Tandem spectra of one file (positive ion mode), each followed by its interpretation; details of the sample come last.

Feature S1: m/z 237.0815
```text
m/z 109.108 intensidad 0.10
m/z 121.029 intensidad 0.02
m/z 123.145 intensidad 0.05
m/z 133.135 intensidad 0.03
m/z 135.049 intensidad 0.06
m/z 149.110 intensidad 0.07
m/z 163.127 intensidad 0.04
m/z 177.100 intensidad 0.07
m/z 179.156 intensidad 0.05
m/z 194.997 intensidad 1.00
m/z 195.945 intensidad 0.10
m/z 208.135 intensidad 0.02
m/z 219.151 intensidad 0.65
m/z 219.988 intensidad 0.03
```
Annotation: Probably not a sample metabolite as such: calcium adduct ion, CaC8H21O3S+. This scan alone may not settle the call. Confidence 0.91. Observed at 36 s.

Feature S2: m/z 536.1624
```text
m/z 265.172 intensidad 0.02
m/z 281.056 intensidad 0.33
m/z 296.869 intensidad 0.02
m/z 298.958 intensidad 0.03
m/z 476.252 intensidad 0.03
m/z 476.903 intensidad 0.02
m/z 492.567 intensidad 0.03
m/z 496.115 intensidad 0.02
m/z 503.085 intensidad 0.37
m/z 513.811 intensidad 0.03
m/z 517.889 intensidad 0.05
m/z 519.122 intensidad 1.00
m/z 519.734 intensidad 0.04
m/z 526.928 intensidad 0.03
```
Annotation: Likely siloxane background ion. This scan alone may not settle the call. Confidence 0.93. Observed at 36 s.

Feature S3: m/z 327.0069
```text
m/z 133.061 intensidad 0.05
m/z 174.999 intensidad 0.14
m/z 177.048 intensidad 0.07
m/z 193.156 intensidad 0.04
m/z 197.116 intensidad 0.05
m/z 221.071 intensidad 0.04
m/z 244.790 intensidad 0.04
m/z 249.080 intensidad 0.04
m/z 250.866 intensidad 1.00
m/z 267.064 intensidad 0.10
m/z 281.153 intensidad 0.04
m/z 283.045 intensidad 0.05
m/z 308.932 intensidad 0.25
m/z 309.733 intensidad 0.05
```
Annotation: Tentative composition C9H19Cl3O4P+. This scan alone may not settle the call. Much of the strong signal is not assigned to this ion. Observed at 36 s.

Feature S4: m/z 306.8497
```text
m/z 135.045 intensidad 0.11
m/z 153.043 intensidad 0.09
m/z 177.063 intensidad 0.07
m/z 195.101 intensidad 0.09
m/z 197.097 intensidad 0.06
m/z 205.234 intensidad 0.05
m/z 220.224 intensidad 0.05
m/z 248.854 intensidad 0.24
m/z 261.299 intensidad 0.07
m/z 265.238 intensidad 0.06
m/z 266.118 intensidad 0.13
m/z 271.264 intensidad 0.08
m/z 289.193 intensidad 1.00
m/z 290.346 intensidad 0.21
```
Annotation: Likely inorganic or metal-containing ion. This scan alone may not settle the call. Confidence 0.77. Observed at 39 s.

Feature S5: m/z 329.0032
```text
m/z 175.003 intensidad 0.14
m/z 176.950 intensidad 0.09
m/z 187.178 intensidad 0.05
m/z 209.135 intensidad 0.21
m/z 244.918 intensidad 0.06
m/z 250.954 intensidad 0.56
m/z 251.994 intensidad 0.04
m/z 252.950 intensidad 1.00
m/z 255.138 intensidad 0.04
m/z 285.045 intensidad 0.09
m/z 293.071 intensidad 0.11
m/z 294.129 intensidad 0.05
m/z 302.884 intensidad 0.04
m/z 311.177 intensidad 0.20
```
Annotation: Likely inorganic or metal-containing ion. This scan alone may not settle the call. Confidence 0.78. Observed at 39 s.

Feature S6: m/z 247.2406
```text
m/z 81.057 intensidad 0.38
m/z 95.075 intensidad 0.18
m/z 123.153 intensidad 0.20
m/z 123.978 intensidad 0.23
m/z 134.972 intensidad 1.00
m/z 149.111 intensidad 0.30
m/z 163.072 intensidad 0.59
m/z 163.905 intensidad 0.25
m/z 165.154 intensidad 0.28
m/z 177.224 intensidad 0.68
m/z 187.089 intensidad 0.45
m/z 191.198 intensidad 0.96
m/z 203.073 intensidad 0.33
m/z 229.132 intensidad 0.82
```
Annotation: Tentative composition C18H31+. This scan alone may not settle the call. Much of the strong signal is not assigned to this ion. Observed at 39 s.

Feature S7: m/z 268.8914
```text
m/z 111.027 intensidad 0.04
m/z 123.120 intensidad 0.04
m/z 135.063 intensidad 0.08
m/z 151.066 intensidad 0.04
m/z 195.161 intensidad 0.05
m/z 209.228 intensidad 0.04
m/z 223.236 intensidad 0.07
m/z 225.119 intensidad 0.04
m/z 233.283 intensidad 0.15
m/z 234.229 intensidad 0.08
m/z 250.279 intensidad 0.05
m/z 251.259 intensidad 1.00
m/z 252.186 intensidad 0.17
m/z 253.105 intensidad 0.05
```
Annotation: Likely inorganic or metal-containing ion. This scan alone may not settle the call. Confidence 0.78. Observed at 42 s.

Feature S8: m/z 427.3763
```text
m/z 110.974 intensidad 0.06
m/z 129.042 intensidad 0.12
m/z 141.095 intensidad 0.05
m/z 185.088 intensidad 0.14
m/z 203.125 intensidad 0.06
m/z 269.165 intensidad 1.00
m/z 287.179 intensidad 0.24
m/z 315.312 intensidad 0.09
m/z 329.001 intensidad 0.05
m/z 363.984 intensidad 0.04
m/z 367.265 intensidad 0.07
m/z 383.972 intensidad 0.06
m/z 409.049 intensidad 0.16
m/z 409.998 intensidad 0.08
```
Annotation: Tentative composition C26H51O4+. This scan alone may not settle the call. Much of the strong signal is not assigned to this ion. Observed at 43 s.

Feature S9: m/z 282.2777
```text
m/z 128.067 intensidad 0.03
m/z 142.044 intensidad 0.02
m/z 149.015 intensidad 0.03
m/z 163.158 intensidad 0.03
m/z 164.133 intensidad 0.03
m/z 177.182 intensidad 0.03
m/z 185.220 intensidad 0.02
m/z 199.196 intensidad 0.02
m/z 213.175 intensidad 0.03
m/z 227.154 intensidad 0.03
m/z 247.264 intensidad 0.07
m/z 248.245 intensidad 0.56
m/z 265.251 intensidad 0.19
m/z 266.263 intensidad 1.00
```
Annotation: Tentative composition C18H36NO+. This scan alone may not settle the call. Observed at 64 s.

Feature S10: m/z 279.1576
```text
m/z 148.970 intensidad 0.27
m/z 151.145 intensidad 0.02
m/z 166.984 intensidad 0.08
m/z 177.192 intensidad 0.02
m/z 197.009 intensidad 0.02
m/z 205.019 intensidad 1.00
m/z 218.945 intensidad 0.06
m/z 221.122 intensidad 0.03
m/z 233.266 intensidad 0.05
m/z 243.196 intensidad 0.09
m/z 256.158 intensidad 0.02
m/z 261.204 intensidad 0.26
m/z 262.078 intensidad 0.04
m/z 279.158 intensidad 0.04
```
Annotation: Tentative composition C16H23O4+. This scan alone may not settle the call. Much of the strong signal is not assigned to this ion. Observed at 67 s.

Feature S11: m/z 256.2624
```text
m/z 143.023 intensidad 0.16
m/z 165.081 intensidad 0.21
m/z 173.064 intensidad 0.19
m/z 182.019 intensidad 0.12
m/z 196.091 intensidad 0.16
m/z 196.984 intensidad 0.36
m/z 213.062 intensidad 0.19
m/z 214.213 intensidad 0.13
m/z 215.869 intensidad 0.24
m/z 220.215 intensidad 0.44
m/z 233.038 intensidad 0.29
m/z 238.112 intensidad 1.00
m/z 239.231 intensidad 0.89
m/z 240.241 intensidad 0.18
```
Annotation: Tentative composition C16H34NO+. This scan alone may not settle the call. Much of the strong signal is not assigned to this ion. Observed at 68 s.

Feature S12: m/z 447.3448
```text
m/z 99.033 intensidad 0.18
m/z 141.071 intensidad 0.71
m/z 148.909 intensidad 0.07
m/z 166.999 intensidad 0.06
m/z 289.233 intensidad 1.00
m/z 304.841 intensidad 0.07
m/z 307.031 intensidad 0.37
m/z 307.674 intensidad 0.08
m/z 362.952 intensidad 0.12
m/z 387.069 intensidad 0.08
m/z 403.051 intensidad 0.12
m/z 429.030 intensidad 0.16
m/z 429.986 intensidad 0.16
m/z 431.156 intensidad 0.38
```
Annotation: Tentative composition C28H47O4+. This scan alone may not settle the call. Much of the strong signal is not assigned to this ion. Observed at 72 s.

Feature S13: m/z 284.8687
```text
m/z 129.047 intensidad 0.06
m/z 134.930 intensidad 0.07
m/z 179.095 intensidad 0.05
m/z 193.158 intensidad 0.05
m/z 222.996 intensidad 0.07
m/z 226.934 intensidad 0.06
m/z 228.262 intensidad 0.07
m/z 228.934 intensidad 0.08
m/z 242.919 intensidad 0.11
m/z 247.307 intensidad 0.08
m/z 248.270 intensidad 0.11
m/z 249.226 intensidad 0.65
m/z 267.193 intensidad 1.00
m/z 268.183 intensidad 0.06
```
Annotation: Likely inorganic or metal-containing ion. This scan alone may not settle the call. Confidence 0.78. Observed at 75 s.

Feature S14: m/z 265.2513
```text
m/z 97.106 intensidad 0.05
m/z 109.136 intensidad 0.07
m/z 111.123 intensidad 0.04
m/z 121.133 intensidad 0.04
m/z 123.117 intensidad 0.04
m/z 125.109 intensidad 0.05
m/z 135.118 intensidad 0.09
m/z 149.177 intensidad 0.08
m/z 163.202 intensidad 0.07
m/z 177.101 intensidad 0.10
m/z 206.130 intensidad 0.31
m/z 229.189 intensidad 0.05
m/z 247.240 intensidad 1.00 C18H31+
m/z 248.136 intensidad 0.06
```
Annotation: Tentative composition C18H33O+. Confidence 0.84. Observed at 75 s.

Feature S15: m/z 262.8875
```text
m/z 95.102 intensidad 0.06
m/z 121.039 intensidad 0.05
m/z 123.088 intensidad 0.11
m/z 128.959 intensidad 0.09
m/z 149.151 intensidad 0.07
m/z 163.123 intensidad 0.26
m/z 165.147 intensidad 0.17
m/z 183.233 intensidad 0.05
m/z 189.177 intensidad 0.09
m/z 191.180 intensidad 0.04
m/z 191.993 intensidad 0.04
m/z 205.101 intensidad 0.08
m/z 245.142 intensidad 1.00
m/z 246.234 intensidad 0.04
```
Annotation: Likely inorganic or metal-containing ion. This scan alone may not settle the call. Confidence 0.76. Observed at 91 s.

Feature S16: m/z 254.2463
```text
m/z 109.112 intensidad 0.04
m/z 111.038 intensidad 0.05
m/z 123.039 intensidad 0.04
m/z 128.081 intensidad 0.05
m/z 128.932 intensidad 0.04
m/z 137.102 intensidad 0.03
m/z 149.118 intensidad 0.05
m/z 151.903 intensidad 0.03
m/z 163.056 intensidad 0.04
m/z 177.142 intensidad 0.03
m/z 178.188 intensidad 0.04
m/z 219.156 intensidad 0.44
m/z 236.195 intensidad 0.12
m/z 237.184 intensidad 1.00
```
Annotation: Composition C16H32NO+; not identified further. This scan alone may not settle the call. Much of the strong signal is not assigned to this ion. Observed at 91 s.

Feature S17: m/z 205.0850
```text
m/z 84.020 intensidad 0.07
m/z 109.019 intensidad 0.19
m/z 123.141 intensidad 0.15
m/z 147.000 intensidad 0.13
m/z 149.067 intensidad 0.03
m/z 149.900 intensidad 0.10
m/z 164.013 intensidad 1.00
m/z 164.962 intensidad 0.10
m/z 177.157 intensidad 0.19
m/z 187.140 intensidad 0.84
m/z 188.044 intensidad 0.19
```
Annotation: Likely inorganic or metal-containing ion. This scan alone may not settle the call. Confidence 0.78. Observed at 91 s.

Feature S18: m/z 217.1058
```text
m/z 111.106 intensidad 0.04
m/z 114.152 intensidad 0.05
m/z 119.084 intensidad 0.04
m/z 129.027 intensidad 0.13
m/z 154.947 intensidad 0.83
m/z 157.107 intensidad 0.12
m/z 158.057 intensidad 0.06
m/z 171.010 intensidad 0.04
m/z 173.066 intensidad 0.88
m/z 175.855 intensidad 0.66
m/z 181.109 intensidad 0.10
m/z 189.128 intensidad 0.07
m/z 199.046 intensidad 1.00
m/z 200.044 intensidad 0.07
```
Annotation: Tentative composition C10H17O5+. This scan alone may not settle the call. Much of the strong signal is not assigned to this ion. Observed at 95 s.

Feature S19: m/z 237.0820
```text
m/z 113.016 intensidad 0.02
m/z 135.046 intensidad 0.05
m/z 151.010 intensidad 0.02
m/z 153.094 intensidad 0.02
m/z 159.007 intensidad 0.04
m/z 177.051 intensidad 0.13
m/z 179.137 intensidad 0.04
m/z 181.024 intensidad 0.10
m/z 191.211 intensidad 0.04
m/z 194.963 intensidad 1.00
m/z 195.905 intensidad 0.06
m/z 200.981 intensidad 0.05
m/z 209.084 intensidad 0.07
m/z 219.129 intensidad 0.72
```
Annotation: Probably not a sample metabolite as such: calcium adduct ion, CaC8H21O3S+. This scan alone may not settle the call. Confidence 0.90. Observed at 95 s.

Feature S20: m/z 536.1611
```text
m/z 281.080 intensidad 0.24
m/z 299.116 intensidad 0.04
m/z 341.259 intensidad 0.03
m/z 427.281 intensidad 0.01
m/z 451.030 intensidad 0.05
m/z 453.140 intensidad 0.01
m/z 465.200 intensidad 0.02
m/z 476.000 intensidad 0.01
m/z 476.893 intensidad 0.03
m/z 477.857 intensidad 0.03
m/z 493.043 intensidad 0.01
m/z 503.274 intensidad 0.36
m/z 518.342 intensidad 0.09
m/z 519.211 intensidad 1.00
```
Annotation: Likely siloxane background ion. This scan alone may not settle the call. Confidence 0.93. Observed at 95 s.

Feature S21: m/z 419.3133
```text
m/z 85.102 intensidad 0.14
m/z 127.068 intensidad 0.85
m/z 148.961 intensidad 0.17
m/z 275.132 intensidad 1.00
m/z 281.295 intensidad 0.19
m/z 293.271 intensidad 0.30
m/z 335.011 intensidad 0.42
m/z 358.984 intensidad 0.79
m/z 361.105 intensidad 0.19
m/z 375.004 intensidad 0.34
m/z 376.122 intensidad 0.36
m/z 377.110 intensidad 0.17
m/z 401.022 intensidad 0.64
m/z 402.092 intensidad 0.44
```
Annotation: Tentative composition C26H43O4+. This scan alone may not settle the call. Much of the strong signal is not assigned to this ion. Observed at 96 s.

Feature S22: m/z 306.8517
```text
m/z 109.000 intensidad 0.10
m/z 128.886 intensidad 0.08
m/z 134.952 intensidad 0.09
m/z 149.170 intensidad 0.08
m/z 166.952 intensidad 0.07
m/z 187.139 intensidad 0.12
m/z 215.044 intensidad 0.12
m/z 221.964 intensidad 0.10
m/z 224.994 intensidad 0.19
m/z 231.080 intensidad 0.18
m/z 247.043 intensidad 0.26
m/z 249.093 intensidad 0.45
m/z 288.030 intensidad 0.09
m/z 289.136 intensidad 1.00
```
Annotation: Likely inorganic or metal-containing ion. This scan alone may not settle the call. Confidence 0.62. Observed at 100 s.

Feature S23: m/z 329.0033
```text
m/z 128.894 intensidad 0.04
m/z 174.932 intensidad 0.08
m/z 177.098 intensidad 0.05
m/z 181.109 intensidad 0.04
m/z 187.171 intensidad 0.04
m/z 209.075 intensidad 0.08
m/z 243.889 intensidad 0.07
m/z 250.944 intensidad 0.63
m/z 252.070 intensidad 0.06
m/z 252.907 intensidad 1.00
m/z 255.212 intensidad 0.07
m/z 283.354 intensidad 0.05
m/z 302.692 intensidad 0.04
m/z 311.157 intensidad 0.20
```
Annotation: Likely inorganic or metal-containing ion. This scan alone may not settle the call. Confidence 0.78. Observed at 101 s.

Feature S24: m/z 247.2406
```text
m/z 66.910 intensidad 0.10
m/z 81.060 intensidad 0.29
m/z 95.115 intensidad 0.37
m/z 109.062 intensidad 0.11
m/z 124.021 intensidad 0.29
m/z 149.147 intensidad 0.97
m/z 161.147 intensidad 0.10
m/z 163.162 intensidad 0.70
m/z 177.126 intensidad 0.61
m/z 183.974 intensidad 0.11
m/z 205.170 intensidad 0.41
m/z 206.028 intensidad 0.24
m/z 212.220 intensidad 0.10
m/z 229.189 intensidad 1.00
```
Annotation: Tentative composition C18H31+. This ion alone may not settle the call. Much of the strong signal is not assigned to this ion. Observed at 101 s.

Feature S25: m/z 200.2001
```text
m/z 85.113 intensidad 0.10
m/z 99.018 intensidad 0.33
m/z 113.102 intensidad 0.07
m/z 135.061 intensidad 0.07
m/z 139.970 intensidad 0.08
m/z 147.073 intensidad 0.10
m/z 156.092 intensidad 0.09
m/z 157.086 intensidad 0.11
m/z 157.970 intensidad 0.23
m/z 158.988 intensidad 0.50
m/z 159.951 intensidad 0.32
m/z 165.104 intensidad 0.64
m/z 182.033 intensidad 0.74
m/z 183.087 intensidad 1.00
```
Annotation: Tentative composition C12H26NO+. This scan alone may not settle the call. Much of the strong signal is not assigned to this ion. Observed at 102 s.

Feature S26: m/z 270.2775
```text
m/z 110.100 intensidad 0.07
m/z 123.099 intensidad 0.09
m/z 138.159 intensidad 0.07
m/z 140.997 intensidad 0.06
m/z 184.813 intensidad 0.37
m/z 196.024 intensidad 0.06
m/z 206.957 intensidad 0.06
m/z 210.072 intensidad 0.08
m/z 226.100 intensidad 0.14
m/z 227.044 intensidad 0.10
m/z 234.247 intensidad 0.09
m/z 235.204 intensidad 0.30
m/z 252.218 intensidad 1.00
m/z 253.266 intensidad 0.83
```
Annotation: Tentative composition C17H36NO+. This scan alone may not settle the call. Much of the strong signal is not assigned to this ion. Observed at 105 s.

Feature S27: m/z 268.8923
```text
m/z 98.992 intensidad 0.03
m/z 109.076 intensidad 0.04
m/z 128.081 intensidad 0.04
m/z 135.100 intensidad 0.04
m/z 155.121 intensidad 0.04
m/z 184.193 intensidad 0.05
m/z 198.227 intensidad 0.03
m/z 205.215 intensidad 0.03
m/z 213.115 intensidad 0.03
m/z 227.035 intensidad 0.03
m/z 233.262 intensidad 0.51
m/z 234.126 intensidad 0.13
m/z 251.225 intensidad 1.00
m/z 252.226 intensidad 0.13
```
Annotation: Likely inorganic or metal-containing ion. This scan alone may not settle the call. Confidence 0.67. Observed at 109 s.

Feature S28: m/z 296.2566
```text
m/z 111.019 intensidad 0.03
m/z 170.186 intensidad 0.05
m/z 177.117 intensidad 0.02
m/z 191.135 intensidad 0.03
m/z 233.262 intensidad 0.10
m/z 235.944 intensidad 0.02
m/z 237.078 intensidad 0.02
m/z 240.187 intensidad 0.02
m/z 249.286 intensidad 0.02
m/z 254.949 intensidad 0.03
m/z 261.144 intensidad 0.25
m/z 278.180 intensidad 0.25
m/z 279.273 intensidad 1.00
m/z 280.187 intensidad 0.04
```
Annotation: Tentative composition C18H34NO2+. Much of the strong signal is not assigned to this ion. Observed at 118 s.

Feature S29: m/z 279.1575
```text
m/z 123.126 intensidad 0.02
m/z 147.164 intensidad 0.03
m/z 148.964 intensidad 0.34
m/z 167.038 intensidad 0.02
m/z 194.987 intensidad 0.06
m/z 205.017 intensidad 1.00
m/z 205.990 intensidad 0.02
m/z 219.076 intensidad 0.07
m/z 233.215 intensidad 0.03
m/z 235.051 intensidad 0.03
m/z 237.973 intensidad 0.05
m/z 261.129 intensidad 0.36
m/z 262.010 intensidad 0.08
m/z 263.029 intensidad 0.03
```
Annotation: Tentative composition C16H23O4+. This scan alone may not settle the call. Much of the strong signal is not assigned to this ion. Observed at 126 s.

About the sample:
Species: Homo sapiens
Instrument: LTQ Orbitrap Velos
Study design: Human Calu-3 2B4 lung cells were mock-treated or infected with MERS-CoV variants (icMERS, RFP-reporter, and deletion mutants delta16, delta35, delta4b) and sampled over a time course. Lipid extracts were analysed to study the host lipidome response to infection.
Run details: treatment: MERS-CoV expressing RFP infection; method: lipidomics, positive mode; material: Calu-3 2B4 cells; time: 0 hours
Dataset: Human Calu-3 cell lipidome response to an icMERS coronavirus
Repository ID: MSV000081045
